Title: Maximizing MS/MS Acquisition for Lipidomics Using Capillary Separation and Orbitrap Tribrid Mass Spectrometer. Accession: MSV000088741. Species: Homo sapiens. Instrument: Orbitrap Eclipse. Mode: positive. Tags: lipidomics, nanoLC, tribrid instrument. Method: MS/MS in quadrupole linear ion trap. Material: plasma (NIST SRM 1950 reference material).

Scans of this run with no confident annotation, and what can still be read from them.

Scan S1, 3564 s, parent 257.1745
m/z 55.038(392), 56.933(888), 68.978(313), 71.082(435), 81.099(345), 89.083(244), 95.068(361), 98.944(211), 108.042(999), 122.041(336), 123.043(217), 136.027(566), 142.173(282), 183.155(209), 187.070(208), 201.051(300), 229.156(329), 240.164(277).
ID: Best ion formula, uncertain: C14H25O4+. Much of the strong signal is not assigned to this ion.

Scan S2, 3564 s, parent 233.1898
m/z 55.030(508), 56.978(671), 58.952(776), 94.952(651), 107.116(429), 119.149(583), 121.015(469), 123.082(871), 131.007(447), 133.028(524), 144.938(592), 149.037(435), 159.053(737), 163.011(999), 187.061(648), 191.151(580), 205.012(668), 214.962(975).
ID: Unknown.

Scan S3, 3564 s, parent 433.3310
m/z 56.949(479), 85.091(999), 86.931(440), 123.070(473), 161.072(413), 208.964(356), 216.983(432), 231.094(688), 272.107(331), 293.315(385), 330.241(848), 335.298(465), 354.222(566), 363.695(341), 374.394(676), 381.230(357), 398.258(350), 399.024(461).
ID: Best ion formula, uncertain: C27H45O4+. Much of the strong signal is not assigned to this ion.

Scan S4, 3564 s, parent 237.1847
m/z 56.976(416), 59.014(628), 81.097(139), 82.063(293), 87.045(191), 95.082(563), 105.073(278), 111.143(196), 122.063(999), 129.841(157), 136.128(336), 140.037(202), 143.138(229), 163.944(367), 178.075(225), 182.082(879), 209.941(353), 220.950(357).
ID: Best ion formula, uncertain: C15H25O2+. Much of the strong signal is not assigned to this ion.

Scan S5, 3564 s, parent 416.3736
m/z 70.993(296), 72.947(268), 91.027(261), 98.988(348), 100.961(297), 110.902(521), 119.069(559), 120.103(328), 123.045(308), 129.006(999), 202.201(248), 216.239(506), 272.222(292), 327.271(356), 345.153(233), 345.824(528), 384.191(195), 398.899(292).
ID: Best ion formula, uncertain: C24H50NO4+. Much of the strong signal is not assigned to this ion.

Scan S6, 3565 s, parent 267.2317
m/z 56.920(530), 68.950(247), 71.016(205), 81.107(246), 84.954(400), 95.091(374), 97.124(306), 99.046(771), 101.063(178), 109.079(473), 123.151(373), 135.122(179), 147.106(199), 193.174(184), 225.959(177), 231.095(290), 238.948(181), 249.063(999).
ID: Best ion formula, uncertain: C17H31O2+. Much of the strong signal is not assigned to this ion.

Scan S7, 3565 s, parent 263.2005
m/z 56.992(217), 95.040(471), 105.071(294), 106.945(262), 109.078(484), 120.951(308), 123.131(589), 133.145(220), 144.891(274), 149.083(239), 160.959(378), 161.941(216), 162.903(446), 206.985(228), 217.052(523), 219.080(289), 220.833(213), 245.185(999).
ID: Best ion formula, uncertain: C17H27O2+. Much of the strong signal is not assigned to this ion.

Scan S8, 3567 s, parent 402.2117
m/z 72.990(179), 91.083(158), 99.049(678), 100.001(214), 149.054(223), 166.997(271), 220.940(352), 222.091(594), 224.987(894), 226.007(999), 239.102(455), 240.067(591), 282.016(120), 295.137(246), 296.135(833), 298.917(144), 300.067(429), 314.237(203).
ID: Reads as siloxane background ion. A better scan would help confirm this. Confidence 0.93.
